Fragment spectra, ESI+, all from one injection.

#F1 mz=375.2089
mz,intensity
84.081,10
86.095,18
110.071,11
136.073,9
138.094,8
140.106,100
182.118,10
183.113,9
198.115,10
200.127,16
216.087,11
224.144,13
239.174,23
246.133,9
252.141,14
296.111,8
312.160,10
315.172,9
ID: By mass alone: 86.095 C5H12N+, 84.081 C5H10N+. Possible markers: 86.095 (leucine or isoleucine immonium). It comes off at 3.0 min.

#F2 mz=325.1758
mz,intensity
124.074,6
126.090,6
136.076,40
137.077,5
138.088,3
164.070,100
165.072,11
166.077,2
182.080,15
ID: Ion formula probably C16H25N2O5+. The call may need more than this one scan. Confidence 0.72. It comes off at 3.1 min.
Assigned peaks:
- m/z 124.074 C7H10NO+
- m/z 126.090 C7H12NO+
- m/z 136.076 C8H10NO+
- m/z 164.070 C9H10NO2+
- m/z 182.080 C9H12NO3+

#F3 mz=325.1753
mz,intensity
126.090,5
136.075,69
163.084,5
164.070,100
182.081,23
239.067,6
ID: Ion formula probably C16H25N2O5+. The call may need more than this one scan. Confidence 0.71. It comes off at 3.4 min.
Assigned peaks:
- m/z 126.090 C7H12NO+
- m/z 136.075 C8H10NO+
- m/z 164.070 C9H10NO2+
- m/z 182.081 C9H12NO3+

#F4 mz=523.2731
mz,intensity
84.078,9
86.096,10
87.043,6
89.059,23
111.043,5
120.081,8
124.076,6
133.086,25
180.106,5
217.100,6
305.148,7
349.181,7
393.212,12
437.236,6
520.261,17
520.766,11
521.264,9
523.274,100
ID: By mass alone: 133.086 C6H13O3+, 89.059 C4H9O2+, 87.043 C4H7O2+, 86.096 C5H12N+. Possible markers: 133.086 (polyethylene glycol unit), 89.059 (polyethylene glycol unit), 86.096 (leucine or isoleucine immonium). It comes off at 3.7 min.

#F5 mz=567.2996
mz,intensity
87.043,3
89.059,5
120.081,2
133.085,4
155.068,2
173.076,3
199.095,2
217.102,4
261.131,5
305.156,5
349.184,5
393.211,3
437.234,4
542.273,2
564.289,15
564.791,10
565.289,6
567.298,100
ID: By mass alone: 120.081 C8H10N+, 89.059 C4H9O2+, 87.043 C4H7O2+. Possible markers: 89.059 (polyethylene glycol unit). It comes off at 3.7 min.

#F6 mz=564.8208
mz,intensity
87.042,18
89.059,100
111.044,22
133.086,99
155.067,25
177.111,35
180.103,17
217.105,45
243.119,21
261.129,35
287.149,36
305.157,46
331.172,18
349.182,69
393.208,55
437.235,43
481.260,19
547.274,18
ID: By mass alone: 133.086 C6H13O3+, 111.044 C6H7O2+, 89.059 C4H9O2+. Possible markers: 133.086 (polyethylene glycol unit), 89.059 (polyethylene glycol unit). It comes off at 3.7 min.

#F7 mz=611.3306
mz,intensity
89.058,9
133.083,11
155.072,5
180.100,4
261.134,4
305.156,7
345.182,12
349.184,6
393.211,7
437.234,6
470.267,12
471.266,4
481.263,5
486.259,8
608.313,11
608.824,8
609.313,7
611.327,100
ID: No confident match or formula. It comes off at 3.8 min.

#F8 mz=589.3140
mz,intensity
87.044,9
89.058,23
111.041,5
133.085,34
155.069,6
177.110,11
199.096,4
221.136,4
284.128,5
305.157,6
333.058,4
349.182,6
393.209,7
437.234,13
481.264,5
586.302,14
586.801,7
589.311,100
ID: By mass alone: 89.058 C4H9O2+, 87.044 C4H7O2+. Possible markers: 89.058 (polyethylene glycol unit). It comes off at 3.8 min.

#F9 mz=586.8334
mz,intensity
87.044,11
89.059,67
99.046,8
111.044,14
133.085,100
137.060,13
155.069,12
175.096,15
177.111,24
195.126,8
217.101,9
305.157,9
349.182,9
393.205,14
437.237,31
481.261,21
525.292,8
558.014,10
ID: By mass alone: 111.044 C6H7O2+, 89.059 C4H9O2+, 87.044 C4H7O2+. Possible markers: 89.059 (polyethylene glycol unit). It comes off at 3.8 min.

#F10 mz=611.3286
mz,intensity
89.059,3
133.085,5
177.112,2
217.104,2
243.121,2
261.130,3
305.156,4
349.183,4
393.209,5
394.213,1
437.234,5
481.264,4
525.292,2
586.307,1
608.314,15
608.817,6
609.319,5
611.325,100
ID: By mass alone: 89.059 C4H9O2+. Possible markers: 89.059 (polyethylene glycol unit). It comes off at 3.8 min.

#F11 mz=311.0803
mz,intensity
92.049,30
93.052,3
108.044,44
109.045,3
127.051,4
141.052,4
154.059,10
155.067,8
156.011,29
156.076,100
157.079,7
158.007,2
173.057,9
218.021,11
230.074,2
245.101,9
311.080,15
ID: [M+H]+ of C12H14N4O4S, probably Sulfadimethoxine, COc1cc(NS(=O)(=O)c2ccc(N)cc2)nc(OC)n1. Likely class: Benzene and substituted derivatives. Confidence 0.79. It comes off at 3.8 min.
Assigned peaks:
- m/z 92.049 C6H6N+ (*c1ccc(N)cc1)
- m/z 108.044 C6H6NO+
- m/z 154.059 C6H8N3O2+ (*Nc1cc(OC)nc(OC)n1)
- m/z 156.011 C6H6NO2S+ (*S(=O)(=O)c1ccc(N)cc1)
- m/z 156.076 C6H10N3O2+ (*Nc1cc(OC)nc(OC)n1)
- m/z 218.021 C6H8N3O4S+ (*S(=O)(=O)Nc1cc(OC)nc(OC)n1)
- m/z 245.101 C12H13N4O2+ (loss of H2O2S)
- m/z 311.080 C12H15N4O4S+ precursor
Ranked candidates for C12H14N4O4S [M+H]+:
- Sulfadimethoxine, COc1cc(NS(=O)(=O)c2ccc(N)cc2)nc(OC)n1: 0.79
- sulphamoprine, COc1cc(OC)nc(NS(=O)(=O)c2ccc(N)cc2)n1: 0.09
- Sulfadoxine, COc1ncnc(NS(=O)(=O)c2ccc(N)cc2)c1OC: 0.05
- other: 0.07

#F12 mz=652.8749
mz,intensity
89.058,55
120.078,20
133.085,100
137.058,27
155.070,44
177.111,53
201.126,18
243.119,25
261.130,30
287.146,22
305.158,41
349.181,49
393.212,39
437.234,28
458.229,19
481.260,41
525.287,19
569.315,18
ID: By mass alone: 155.070 C8H11O3+, 133.085 C6H13O3+. Possible markers: 133.085 (polyethylene glycol unit). It comes off at 3.9 min.

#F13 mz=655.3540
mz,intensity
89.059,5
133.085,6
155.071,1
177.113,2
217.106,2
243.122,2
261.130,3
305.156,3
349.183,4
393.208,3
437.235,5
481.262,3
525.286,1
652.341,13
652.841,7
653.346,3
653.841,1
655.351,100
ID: Ion formula probably C30H55O15+. This scan alone may not settle the call. Confidence 0.75. It comes off at 3.9 min.
Assigned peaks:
- m/z 89.059 C4H9O2+
- m/z 133.085 C6H13O3+
- m/z 217.106 C10H17O5+
- m/z 243.122 C12H19O5+
- m/z 261.130 C12H21O6+
- m/z 305.156 C14H25O7+
- m/z 349.183 C16H29O8+
- m/z 393.208 C18H33O9+
- m/z 437.235 C20H37O10+
- m/z 481.262 C22H41O11+
- m/z 525.286 C24H45O12+

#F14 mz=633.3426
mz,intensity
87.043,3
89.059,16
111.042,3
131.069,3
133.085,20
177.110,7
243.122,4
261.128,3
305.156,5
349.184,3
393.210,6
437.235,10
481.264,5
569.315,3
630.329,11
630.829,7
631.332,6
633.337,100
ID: By mass alone: 89.059 C4H9O2+, 87.043 C4H7O2+. Possible markers: 89.059 (polyethylene glycol unit). It comes off at 3.9 min.

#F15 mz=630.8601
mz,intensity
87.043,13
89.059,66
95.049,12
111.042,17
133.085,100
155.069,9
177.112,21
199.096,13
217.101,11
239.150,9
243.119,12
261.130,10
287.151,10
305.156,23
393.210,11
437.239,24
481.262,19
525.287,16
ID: By mass alone: 95.049 C6H7O+, 89.059 C4H9O2+, 87.043 C4H7O2+. Possible markers: 89.059 (polyethylene glycol unit). It comes off at 3.9 min.

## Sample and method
Sample origin: Homo sapiens
Acquired on: maXis
Preparation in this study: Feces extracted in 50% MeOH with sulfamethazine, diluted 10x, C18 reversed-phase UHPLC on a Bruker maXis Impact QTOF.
Sample: method: C18 RP-UHPLC, Bruker maXis Impact; treatment: no buffer; extract: 50% methanol; material: feces; clinical group: HIV infection with opioid and methamphetamine addiction
Title: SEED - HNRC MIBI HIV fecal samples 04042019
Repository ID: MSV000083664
